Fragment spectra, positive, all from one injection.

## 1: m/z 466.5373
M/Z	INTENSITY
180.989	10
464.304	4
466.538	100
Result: Tentative composition C32H68N+. This scan alone may not settle the call. Retention time: 701 s.

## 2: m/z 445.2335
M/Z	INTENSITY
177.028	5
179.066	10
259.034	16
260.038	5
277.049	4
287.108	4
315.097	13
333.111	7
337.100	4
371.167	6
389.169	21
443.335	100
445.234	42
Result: Tentative composition C20H39NaO7P+. Retention time: 712 s.

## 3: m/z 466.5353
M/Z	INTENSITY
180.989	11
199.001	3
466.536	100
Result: Tentative composition C32H68N+. This scan alone may not settle the call. Retention time: 712 s.

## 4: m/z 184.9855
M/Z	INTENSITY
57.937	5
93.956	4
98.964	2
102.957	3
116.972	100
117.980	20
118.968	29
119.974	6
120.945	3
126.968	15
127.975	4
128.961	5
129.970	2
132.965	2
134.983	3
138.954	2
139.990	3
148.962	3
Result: Reads as inorganic or metal-containing ion. Estimated probability 0.80. Retention time: 714 s.

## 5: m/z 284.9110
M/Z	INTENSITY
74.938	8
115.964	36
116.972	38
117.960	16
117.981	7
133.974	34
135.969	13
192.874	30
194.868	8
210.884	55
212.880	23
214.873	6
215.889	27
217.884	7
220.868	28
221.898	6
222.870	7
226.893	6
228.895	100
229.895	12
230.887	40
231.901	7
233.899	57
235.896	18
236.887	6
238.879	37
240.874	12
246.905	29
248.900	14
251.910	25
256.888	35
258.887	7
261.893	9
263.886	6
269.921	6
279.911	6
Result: Reads as inorganic or metal-containing ion. Estimated probability 0.80. Retention time: 719 s.

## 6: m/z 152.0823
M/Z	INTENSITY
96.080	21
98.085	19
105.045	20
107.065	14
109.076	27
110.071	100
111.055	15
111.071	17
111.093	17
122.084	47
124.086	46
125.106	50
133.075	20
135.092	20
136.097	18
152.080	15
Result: Ion C7H10N3O+, likely [M+H]+ of C7H9N3O; structure open. Estimated probability 0.86. Retention time: 727 s.
Ranked candidates for C7H11N3O2 [M+H-H2O]+: 1-Methyl-L-histidine, Cn1cnc(CC(N)C(=O)O)c1 (0.17) | other (0.83)
Peak formulas, by exact mass: m/z 96.080 C6H10N+ loss of CN2O | m/z 105.045 C6H5N2+ loss of CH5NO | m/z 109.076 C6H9N2+ loss of HNCO | m/z 110.071 C5H8N3+ loss of C2H2O | m/z 111.055 C5H7N2O+ loss of C2H3N | m/z 124.086 C6H10N3+ loss of CO | m/z 152.080 C7H10N3O+ (precursor)

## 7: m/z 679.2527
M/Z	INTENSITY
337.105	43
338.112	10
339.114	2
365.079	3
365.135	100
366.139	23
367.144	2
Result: Candidate ion formulas, none certain: C40H39O10+ 0.16. Retention time: 727 s.

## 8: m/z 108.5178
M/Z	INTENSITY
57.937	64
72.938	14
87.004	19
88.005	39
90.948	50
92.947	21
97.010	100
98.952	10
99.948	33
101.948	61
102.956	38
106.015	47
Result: Reads as inorganic or metal-containing ion. This scan alone may not settle the call. Estimated probability 0.78. Retention time: 734 s.

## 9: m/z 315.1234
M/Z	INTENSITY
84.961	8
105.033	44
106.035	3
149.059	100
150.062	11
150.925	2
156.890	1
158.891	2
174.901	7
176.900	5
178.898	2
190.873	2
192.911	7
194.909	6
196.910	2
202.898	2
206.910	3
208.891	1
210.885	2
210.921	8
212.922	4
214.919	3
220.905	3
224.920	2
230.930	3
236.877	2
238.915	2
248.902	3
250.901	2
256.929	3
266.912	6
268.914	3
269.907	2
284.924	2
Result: Likely Diethylene glycol dibenzoate, O=C(OCCOCCOC(=O)c1ccccc1)c1ccccc1 (C18H18O5, [M+H]+). This scan alone may not settle the call. Estimated probability 0.72. Retention time: 734 s.
Ranked candidates for C18H18O5 [M+H]+: Diethylene glycol dibenzoate, O=C(OCCOCCOC(=O)c1ccccc1)c1ccccc1 (0.72) | other (0.28)
Peak formulas, by exact mass: m/z 105.033 C7H5O+ benzoyl | m/z 149.059 C9H9O2+

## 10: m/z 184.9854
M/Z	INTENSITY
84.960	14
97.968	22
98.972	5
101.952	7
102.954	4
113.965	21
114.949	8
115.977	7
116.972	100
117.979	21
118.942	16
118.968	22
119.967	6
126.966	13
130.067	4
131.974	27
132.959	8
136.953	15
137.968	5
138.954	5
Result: Reads as inorganic or metal-containing ion. This scan alone may not settle the call. Estimated probability 0.75. Retention time: 736 s.

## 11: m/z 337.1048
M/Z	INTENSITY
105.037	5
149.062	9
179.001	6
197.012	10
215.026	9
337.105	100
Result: Tentative composition C18H18NaO5+. This scan alone may not settle the call. Retention time: 738 s.

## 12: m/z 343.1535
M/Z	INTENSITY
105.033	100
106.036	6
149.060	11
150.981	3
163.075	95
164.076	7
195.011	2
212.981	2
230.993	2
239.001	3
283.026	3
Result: [M+H]+ of C20H22O5; best candidate, uncertain: Di(propylene glycol) dibenzoate, CC(COCC(C)OC(=O)c1ccccc1)OC(=O)c1ccccc1. Class: Benzene and substituted derivatives. Estimated probability 0.60. Retention time: 752 s.
Ranked candidates for C20H22O5 [M+H]+: Di(propylene glycol) dibenzoate, CC(COCC(C)OC(=O)c1ccccc1)OC(=O)c1ccccc1 (0.60) | 2-(2-benzoyloxypropoxy)propyl benzoate, CC(COC(=O)c1ccccc1)OCC(C)OC(=O)c1ccccc1 (0.11) | 3-(3-benzoyloxypropoxy)propyl benzoate, O=C(OCCCOCCCOC(=O)c1ccccc1)c1ccccc1 (0.10) | 2-(1-benzoyloxypropan-2-yloxy)propyl benzoate, CC(COC(=O)c1ccccc1)OC(C)COC(=O)c1ccccc1 (0.09) | other (0.10)
Peak formulas, by exact mass: m/z 105.033 C7H5O+ | m/z 149.060 C9H9O2+ | m/z 163.075 C10H11O2+

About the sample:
Organism or sample type: Homo sapiens
Mass spectrometer: maXis
Preparation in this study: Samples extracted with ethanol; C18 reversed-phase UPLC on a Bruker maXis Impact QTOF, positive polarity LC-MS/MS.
Material: oral cavity swab
Clinical group: healthy late preterm infant
Method: C18 RP-UPLC maXis Impact positive mode
Repository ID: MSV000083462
